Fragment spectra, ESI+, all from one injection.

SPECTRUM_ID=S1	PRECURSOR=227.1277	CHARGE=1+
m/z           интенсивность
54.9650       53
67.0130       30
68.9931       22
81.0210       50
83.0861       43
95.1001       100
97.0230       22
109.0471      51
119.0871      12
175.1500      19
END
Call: Ion formula probably C12H19O4+. Some main peaks are unassigned, so the spectrum may be mixed. Elutes at 10.4 min.

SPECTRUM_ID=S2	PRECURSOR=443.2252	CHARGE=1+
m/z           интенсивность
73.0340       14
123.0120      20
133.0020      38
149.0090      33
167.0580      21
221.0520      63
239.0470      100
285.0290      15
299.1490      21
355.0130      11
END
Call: Likely siloxane background ion. This scan alone may not settle the call. Elutes at 10.4 min.

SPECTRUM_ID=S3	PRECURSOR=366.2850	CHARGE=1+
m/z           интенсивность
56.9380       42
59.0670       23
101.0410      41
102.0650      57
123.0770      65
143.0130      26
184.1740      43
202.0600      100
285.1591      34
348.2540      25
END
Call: No annotation. Elutes at 10.4 min.

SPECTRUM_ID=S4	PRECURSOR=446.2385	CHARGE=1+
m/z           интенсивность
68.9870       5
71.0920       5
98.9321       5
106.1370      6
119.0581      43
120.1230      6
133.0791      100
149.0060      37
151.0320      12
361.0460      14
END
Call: Ion formula probably C21H36NO9+. This scan alone may not settle the call. Some main peaks are unassigned, so the spectrum may be mixed. Elutes at 10.4 min.

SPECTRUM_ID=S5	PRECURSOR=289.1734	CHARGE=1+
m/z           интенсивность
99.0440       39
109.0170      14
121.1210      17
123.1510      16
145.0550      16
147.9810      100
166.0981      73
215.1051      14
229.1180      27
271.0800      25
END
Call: Unassigned. Elutes at 10.4 min.

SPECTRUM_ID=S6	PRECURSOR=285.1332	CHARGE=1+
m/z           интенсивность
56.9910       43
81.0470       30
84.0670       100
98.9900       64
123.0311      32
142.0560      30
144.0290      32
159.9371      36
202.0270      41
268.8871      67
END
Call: Ion formula probably C14H21O6+. This ion alone may not settle the call. Some main peaks are unassigned, so the spectrum may be mixed. Elutes at 10.4 min.

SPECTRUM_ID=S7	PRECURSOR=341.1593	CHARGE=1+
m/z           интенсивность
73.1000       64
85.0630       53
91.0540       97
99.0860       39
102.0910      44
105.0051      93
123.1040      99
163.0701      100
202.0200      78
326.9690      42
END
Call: No annotation. Elutes at 10.4 min.

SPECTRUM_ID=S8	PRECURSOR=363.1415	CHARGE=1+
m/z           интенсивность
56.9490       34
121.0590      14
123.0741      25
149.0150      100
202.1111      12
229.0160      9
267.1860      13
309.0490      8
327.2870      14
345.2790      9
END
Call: Ion formula probably C17H24NaO7+. Some main peaks are unassigned, so the spectrum may be mixed. Elutes at 10.4 min.

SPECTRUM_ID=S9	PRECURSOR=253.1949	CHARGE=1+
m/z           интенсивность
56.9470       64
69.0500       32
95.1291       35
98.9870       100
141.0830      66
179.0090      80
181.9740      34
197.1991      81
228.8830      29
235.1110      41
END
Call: Unassigned. Elutes at 10.4 min.

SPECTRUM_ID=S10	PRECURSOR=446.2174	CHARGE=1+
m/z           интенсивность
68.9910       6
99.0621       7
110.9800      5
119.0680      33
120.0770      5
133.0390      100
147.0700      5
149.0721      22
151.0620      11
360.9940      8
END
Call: Ion formula probably C24H32NO7+. This scan alone may not settle the call. Some main peaks are unassigned, so the spectrum may be mixed. Elutes at 10.4 min.

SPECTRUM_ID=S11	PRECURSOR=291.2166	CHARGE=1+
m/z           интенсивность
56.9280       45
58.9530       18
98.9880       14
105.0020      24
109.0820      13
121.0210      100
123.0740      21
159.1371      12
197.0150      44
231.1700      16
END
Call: Not annotated. Elutes at 10.4 min.

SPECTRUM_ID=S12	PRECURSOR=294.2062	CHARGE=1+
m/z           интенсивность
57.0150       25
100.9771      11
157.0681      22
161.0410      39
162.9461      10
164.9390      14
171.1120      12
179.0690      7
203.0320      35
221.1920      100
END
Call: Ion formula probably C17H28NO3+. Some main peaks are unassigned, so the spectrum may be mixed. Elutes at 10.4 min.

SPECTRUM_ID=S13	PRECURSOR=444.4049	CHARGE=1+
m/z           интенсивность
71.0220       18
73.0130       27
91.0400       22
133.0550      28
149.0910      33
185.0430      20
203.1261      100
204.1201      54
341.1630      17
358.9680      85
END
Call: Ion formula probably C26H54NO4+. Some main peaks are unassigned, so the spectrum may be mixed. Elutes at 10.4 min.

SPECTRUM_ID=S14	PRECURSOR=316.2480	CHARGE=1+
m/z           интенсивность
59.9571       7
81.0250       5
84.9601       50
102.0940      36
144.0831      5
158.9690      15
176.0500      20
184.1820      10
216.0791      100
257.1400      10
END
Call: Composition C17H34NO4+; not identified further. This scan alone may not settle the call. Some main peaks are unassigned, so the spectrum may be mixed. Elutes at 10.4 min.

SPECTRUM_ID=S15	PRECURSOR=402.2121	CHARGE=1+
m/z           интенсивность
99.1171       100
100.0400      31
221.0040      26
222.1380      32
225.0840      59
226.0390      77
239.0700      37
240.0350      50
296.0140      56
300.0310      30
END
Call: Ion formula probably C19H32NO8+. Some main peaks are unassigned, so the spectrum may be mixed. Elutes at 10.3 min.

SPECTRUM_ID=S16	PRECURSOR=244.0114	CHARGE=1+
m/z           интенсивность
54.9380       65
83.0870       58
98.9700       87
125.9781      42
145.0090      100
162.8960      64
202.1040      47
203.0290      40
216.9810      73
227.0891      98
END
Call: Unknown. Elutes at 10.4 min.

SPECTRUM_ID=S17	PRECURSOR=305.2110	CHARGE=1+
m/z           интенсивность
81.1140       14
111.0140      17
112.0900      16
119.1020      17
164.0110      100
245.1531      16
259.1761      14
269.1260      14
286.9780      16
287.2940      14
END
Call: Ion formula probably C19H29O3+. Elutes at 10.4 min.

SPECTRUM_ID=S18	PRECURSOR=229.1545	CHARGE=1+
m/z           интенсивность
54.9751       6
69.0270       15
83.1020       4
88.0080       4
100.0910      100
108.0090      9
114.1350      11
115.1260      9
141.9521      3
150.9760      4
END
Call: Ion formula probably C11H21N2O3+. This scan alone may not settle the call. Some main peaks are unassigned, so the spectrum may be mixed. Elutes at 10.4 min.

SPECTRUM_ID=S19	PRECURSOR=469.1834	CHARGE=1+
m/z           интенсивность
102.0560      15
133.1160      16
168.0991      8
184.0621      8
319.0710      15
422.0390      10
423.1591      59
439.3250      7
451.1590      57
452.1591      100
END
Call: Ion formula probably C24H30NaO8+. This ion alone may not settle the call. Elutes at 10.4 min.

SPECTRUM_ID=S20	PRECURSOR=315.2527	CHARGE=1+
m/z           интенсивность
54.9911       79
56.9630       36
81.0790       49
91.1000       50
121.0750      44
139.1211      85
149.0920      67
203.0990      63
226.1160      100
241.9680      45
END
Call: Unknown. Elutes at 10.4 min.

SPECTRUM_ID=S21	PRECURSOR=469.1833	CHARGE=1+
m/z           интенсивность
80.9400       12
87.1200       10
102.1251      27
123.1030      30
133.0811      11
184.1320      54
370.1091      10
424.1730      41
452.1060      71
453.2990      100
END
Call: Ion formula probably C24H30NaO8+. This ion alone may not settle the call. Some main peaks are unassigned, so the spectrum may be mixed. Elutes at 10.4 min.

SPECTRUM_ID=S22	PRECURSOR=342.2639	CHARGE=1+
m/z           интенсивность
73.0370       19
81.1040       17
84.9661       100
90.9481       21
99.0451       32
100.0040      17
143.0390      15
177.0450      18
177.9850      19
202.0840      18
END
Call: Ion formula probably C19H36NO4+. Some main peaks are unassigned, so the spectrum may be mixed. Elutes at 10.4 min.

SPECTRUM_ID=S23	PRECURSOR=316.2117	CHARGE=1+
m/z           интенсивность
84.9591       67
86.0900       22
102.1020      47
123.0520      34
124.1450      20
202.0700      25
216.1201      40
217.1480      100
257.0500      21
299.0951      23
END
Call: Composition C16H30NO5+; not identified further. This scan alone may not settle the call. Some main peaks are unassigned, so the spectrum may be mixed. Elutes at 10.4 min.

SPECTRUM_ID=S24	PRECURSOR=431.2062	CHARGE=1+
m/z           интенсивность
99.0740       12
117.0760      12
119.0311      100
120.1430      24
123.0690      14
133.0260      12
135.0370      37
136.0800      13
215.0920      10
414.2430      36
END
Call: Composition C24H31O7+; not identified further. This scan alone may not settle the call. Some main peaks are unassigned, so the spectrum may be mixed. Elutes at 10.3 min.

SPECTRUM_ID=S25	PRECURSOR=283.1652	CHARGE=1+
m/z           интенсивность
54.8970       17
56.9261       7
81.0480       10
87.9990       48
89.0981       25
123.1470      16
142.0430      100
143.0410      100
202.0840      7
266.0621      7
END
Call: Ion formula probably C14H23N2O4+. This scan alone may not settle the call. Some main peaks are unassigned, so the spectrum may be mixed. Elutes at 10.4 min.

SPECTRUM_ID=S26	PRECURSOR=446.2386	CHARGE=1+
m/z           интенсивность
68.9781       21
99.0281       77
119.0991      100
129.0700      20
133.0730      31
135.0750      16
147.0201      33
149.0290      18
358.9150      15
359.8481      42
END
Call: Ion formula probably C21H36NO9+. This scan alone may not settle the call. Some main peaks are unassigned, so the spectrum may be mixed. Elutes at 10.4 min.

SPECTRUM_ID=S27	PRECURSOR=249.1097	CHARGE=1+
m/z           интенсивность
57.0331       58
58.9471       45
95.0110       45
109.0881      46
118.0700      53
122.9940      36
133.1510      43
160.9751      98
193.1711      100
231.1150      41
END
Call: Composition C12H18NaO4+; not identified further. This ion alone may not settle the call. Some main peaks are unassigned, so the spectrum may be mixed. Elutes at 10.4 min.

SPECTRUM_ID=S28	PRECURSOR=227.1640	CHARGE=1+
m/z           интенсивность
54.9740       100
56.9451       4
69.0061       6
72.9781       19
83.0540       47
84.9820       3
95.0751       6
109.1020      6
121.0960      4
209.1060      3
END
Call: Ion formula probably C13H23O3+. This spectrum alone may not be enough to confirm it. Some main peaks are unassigned, so the spectrum may be mixed. Elutes at 10.4 min.

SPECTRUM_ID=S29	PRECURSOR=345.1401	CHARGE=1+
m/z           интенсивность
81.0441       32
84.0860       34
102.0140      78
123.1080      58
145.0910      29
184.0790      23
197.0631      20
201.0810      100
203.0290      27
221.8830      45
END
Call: Unknown. Elutes at 10.4 min.

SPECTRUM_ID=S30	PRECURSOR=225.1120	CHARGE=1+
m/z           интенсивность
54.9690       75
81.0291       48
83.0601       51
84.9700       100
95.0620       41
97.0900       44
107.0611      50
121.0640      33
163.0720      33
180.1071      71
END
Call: Composition C12H17O4+; not identified further. This scan alone may not settle the call. Some main peaks are unassigned, so the spectrum may be mixed. Elutes at 10.4 min.

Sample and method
Organism: Homo sapiens
Mass spectrometer: Orbitrap Eclipse
Method: MS/MS in quadrupole linear ion trap
Material: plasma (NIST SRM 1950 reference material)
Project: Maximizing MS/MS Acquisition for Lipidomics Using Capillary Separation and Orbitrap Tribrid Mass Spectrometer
